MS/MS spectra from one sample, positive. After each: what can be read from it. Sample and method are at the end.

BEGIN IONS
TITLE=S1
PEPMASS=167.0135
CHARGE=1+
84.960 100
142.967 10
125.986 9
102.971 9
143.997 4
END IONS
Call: Reads as inorganic or metal-containing ion. Elutes at 6.8 min.

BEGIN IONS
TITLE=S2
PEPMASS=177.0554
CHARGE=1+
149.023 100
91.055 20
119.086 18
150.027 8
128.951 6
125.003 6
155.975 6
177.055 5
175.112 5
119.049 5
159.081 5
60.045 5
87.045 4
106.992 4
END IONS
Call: Best ion formula, uncertain: C10H9O3+. Possibly formed in the source. Elutes at 6.8 min.
Peak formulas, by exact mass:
- 177.055: C10H9O3+ (precursor)
- 149.023: C8H5O3+ (loss of C2H4)
- 119.049: C8H7O+ (loss of C2H2O2)
- 91.055: C7H7+ (loss of C3H2O3)

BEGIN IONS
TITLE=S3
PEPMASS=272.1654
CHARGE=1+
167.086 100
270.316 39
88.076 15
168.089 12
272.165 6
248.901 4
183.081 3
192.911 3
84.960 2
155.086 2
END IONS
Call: [M+H]+ of C17H21NO2, probably Diphenhydramine-N-oxide, C[N+](C)([O-])CCOC(c1ccccc1)c1ccccc1. Elutes at 6.8 min.
Peak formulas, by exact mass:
- 272.165: C17H22NO2+ (precursor)
- 167.086: C13H11+ (loss of C4H11NO2)
- 88.076: C4H10NO+ (loss of C13H12O)
Candidates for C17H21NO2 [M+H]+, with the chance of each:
- Diphenhydramine-N-oxide, C[N+](C)([O-])CCOC(c1ccccc1)c1ccccc1, p=89%
- other, p=11%

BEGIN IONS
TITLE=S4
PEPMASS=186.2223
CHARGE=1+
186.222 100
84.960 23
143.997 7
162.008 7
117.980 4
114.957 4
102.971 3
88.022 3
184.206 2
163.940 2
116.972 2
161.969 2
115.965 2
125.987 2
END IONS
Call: Best ion formula, uncertain: C12H28N+. This spectrum alone may not be enough to confirm it. Elutes at 6.8 min.

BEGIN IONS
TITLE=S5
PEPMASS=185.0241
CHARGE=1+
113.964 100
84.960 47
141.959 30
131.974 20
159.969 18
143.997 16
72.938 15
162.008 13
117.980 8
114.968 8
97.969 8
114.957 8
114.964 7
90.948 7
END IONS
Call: Reads as inorganic or metal-containing ion. Elutes at 6.8 min.

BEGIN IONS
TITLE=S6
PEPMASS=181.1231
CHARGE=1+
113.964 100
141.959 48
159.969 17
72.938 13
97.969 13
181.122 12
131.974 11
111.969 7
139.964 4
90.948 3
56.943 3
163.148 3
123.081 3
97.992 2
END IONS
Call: Reads as inorganic or metal-containing ion. This scan alone may not settle the call. Elutes at 6.8 min.

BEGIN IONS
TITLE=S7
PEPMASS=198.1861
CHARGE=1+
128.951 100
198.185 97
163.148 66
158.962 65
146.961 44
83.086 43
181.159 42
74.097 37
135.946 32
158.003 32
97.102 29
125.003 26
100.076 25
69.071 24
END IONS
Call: The ion is C12H24NO+. This ion alone may not settle the call. Elutes at 6.8 min.
Peak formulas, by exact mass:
- 198.185: C12H24NO+ (precursor)
- 181.159: C12H21O+ (loss of NH3)
- 163.148: C12H19+ (loss of H2O + NH3)
- 100.076: C5H10NO+ (loss of C7H14)
- 97.102: C7H13+ (loss of C5H11NO)
- 83.086: C6H11+ (loss of C6H13NO)
- 74.097: C4H12N+ (loss of C8H12O)
- 69.071: C5H9+ (loss of C7H15NO)

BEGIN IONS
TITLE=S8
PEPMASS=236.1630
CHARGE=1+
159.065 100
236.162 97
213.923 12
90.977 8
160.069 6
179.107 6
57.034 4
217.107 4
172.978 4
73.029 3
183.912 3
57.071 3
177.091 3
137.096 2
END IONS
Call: Best ion formula, uncertain: C12H23NNaO2+. This ion alone may not settle the call. Elutes at 6.8 min.

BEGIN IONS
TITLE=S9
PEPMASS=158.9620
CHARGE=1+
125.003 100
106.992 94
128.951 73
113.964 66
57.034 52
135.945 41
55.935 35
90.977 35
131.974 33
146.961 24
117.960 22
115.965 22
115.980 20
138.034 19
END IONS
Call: Reads as inorganic or metal-containing ion. Elutes at 6.8 min.

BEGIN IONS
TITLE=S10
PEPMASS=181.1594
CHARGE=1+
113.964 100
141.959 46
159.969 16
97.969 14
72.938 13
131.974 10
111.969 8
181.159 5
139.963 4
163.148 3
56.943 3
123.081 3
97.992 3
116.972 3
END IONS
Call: The ion is C12H21O+. Possibly formed in the source. Some main peaks are unassigned, so the spectrum may be mixed. Elutes at 6.8 min.

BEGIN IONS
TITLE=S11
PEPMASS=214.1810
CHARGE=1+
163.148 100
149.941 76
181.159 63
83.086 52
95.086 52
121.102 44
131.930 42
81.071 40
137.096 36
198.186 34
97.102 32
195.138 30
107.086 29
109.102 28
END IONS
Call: Best ion formula, uncertain: C12H24NO2+. Elutes at 6.8 min.
Peak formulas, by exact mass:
- 137.096: C9H13O+ (loss of C3H11NO)
- 121.102: C9H13+ (loss of C3H11NO2)
- 109.102: C8H13+ (loss of C4H11NO2)
- 107.086: C8H11+ (loss of C4H13NO2)
- 97.102: C7H13+ (loss of C5H11NO2)
- 95.086: C7H11+ (loss of C5H13NO2)
- 83.086: C6H11+ (loss of C6H13NO2)
- 81.071: C6H9+ (loss of C6H15NO2)

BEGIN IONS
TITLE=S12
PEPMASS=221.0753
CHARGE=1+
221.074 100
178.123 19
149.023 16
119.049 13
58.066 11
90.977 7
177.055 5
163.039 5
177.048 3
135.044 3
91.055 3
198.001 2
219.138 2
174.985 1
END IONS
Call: Low-mass fragments fit 91.055 C7H7+. Possible markers: 91.055 (benzyl or tropylium). Elutes at 6.9 min.

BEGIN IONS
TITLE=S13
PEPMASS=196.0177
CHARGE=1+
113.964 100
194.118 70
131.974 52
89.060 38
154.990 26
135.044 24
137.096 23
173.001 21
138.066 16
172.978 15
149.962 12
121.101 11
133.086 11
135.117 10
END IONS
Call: Likely iron adduct ion: FeC6H10N3O+. Elutes at 6.9 min.

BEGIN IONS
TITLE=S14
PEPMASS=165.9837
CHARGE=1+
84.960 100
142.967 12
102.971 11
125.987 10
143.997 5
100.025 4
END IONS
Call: Reads as inorganic or metal-containing ion. Elutes at 6.9 min.

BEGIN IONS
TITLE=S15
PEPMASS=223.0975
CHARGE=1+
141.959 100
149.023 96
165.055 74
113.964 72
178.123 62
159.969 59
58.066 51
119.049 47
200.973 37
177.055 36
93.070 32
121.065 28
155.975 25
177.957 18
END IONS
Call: Likely formula C12H14O4 ([M+H]+, ion C12H15O4+). Elutes at 6.9 min.

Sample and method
MS platform: Q Exactive HF-X
Run type: blank
Method: positive mode, MS2, Q Exactive HF-X
Study: DOM Interlab-LCMS 2021 - lab 18
Accession: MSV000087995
